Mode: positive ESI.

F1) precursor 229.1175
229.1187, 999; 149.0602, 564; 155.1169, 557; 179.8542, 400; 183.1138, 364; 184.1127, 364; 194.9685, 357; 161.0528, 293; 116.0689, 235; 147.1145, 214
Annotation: Ion formula C10H17N2O4+; adduct and structure open. A better scan would help confirm this. Elutes at 1.5 min.

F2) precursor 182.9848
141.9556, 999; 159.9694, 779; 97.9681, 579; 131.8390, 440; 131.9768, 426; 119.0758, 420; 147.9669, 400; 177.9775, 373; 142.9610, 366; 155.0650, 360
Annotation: Reads as inorganic or metal-containing ion. A better scan would help confirm this. Elutes at 1.5 min.

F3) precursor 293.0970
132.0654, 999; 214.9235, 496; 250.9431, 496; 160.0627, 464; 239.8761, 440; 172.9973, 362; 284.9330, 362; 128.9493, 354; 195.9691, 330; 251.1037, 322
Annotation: Likely EDTA, O=C(O)CN(CCN(CC(=O)O)CC(=O)O)CC(=O)O (C10H16N2O8, [M+H]+). Some main peaks are unassigned, so the spectrum may be mixed. Elutes at 1.6 min.

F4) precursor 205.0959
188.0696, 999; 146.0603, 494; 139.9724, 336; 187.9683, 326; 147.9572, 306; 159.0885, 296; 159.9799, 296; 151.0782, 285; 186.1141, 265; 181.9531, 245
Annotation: Best ion formula, uncertain: C11H13N2O2+. Some main peaks are unassigned, so the spectrum may be mixed. Elutes at 1.5 min.

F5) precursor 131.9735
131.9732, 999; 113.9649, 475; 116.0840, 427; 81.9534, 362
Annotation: Reads as inorganic or metal-containing ion. A better scan would help confirm this. Elutes at 1.4 min.

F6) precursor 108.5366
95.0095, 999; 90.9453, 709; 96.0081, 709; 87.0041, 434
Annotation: Reads as inorganic or metal-containing ion. A better scan would help confirm this. Elutes at 1.5 min.

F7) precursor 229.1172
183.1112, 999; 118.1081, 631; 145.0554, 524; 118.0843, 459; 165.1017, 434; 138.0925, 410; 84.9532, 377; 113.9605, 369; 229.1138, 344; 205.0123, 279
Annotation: Ion formula C10H17N2O4+; adduct and structure open. A better scan would help confirm this. Elutes at 1.5 min.

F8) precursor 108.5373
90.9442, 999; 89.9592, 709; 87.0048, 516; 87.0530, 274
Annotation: Reads as inorganic or metal-containing ion. Elutes at 1.4 min.

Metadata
Species: Homo sapiens
Acquired on: maXis
Clinical group: healthy
Material: skin swab, Armpit
Method: C18 positive ESI, maXis Q-TOF
Time: week 9
Treatment: personal products resumed
Data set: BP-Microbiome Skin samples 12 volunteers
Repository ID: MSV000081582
